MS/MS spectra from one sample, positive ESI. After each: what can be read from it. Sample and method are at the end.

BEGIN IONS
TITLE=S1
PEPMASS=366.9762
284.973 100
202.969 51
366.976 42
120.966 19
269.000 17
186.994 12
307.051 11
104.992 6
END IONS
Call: Likely inorganic or metal-containing ion. RT 26 s.

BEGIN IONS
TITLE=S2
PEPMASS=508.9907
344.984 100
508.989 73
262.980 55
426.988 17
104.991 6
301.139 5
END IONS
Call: Likely inorganic or metal-containing ion. RT 26 s.

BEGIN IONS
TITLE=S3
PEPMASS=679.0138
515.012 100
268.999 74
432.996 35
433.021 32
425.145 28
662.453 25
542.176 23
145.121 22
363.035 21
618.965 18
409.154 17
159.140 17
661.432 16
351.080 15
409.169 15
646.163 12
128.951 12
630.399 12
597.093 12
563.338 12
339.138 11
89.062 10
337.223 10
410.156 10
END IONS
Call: Likely salt cluster ion: C16H24O16Na9+. A better scan would help confirm this. RT 27 s.

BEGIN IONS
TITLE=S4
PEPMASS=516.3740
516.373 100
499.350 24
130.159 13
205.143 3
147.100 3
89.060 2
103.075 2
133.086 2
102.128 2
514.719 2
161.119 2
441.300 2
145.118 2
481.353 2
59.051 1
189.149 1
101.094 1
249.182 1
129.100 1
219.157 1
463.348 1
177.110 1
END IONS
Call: Best ion formula, uncertain: C24H54NO10+. This spectrum alone may not be enough to confirm it. RT 29 s.
Annotated peaks: 89.060 = C4H9O2+; 103.075 = C5H11O2+; 133.086 = C6H13O3+; 147.100 = C7H15O3+; 161.119 = C8H17O3+; 189.149 = C10H21O3+; 205.143 = C10H21O4+; 499.350 = C24H51O10+; 516.373 = precursor

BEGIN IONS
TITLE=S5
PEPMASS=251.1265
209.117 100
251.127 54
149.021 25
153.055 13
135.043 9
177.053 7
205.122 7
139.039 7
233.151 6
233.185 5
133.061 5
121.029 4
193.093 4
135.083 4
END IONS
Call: Ion C14H19O4+, likely [M+H]+ of C14H18O4; structure open. RT 30 s.
Annotated peaks: 121.029 = C7H5O2+; 135.043 = C8H7O2+; 139.039 = C7H7O3+; 153.055 = C8H9O3+; 205.122 = C13H17O2+; 209.117 = C12H17O3+; 251.127 = precursor

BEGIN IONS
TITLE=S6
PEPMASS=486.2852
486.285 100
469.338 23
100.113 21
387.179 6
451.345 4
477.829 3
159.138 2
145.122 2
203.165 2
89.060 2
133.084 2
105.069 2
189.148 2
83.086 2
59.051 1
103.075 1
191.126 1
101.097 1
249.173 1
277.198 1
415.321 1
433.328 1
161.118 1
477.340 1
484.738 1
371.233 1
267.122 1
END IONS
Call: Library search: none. No formula scored well. By mass alone: 101.097 C6H13O+, 100.113 C6H14N+, 89.060 C4H9O2+, 83.086 C6H11+. RT 31 s.

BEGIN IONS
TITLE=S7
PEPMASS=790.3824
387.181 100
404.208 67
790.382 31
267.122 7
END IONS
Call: Ion C44H56NO12+, likely [2M+NH4]+ of C22H26O6; structure open. This ion alone may not settle the call. RT 32 s.
Annotated peaks: 267.122 = C14H19O5+; 387.181 = C22H27O6+; 404.208 = C22H30NO6+; 790.382 = precursor

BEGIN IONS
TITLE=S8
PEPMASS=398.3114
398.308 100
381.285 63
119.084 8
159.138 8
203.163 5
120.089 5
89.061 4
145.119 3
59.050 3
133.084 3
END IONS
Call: Ion C19H44NO7+, likely [M+NH4]+ of C19H40O7; structure open. RT 35 s.
Chance of each structure for C19H40O7 [M+NH4]+: 0.11 CCCCOCCOCCOCCOCCOCCOCCOCCC; 0.09 CCCCCCOCCOCCOCCOCCOCCOCCOC; 0.80 none of these
Annotated peaks: 59.050 = C3H7O+; 89.061 = C4H9O2+; 159.138 = C9H19O2+; 203.163 = C11H23O3+; 381.285 = C19H41O7+; 398.308 = precursor

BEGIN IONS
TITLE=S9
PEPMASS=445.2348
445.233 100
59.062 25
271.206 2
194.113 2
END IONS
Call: Ion formula C24H33N2O6+; adduct and structure open. This ion alone may not settle the call. RT 36 s.

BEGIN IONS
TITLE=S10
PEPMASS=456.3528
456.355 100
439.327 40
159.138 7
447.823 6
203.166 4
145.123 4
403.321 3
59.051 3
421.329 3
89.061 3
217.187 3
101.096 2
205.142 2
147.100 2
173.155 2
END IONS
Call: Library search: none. Candidate ion formulas, none certain: C26H50NO3S+ 0.82. If right, neutral C26H49NO3S, [M+H]+. Under C26H50NO3S+: main product ions: 439.327 C26H47O3S+, 403.321 C23H47O3S+, 203.166 C11H23O3+, 173.155 C10H21O2+, 159.138 C9H19O2+, 145.123 C8H17O2+, 101.096 C6H13O+. Mass differences fit NH3 to 439.327. RT 38 s.

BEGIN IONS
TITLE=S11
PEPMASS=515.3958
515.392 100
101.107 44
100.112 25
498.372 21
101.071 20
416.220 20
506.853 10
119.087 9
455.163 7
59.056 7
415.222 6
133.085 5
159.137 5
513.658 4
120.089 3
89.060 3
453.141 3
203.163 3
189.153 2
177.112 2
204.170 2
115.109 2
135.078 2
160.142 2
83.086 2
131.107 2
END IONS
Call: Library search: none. Candidate ion formulas, none certain: C30H51N4O3+ 0.24. By mass alone: 119.087 C9H11+, 101.107 C5H13N2+, 101.071 C4H9N2O+, 100.112 C6H14N+, 89.060 C4H9O2+. RT 39 s.

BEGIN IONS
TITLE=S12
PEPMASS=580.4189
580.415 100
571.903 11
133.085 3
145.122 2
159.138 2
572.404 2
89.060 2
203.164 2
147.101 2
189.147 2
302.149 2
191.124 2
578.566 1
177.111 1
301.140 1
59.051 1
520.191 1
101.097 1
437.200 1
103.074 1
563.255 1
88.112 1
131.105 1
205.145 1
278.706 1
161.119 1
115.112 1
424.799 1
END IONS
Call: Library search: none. No formula scored well. By mass alone: 101.097 C6H13O+, 89.060 C4H9O2+, 88.112 C5H14N+. Commonly read as 89.060 (polyethylene glycol unit), though other structures fit. RT 46 s.

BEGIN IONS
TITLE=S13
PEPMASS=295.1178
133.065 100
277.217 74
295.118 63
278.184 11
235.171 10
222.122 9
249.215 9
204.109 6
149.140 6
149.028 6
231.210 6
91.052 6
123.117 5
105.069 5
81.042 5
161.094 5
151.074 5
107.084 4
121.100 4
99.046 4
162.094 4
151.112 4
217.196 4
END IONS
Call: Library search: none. No formula scored well. Mass differences fit C6H10O5 to 133.065. By mass alone: 149.140 C5H17N4O+, 123.117 C9H15+. RT 48 s.

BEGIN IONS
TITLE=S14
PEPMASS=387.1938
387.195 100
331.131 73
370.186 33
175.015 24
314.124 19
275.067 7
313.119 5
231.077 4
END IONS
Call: Best ion formula, uncertain: C21H27N2O5+. This ion alone may not settle the call. RT 48 s.
Annotated peaks: 231.077 = C12H11N2O3+; 275.067 = C13H11N2O5+; 313.119 = C17H17N2O4+; 331.131 = C17H19N2O5+; 387.195 = precursor

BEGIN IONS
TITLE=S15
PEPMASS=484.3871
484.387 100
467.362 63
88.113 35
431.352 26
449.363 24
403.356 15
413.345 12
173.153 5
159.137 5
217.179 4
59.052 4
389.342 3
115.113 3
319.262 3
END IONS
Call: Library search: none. Candidate ion formulas, none certain: C30H50N3O2+ 0.46. Mass differences fit NH3 to 467.362. By mass alone: 88.113 C5H14N+. RT 53 s.

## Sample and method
Sample origin: Homo sapiens
Study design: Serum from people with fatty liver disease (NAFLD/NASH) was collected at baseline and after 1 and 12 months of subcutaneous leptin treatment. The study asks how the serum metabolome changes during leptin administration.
Time: baseline
Clinical group: fatty liver disease (NAFLD)
Treatment: subcutaneous leptin
Method: positive mode QTOF
Material: serum
Project: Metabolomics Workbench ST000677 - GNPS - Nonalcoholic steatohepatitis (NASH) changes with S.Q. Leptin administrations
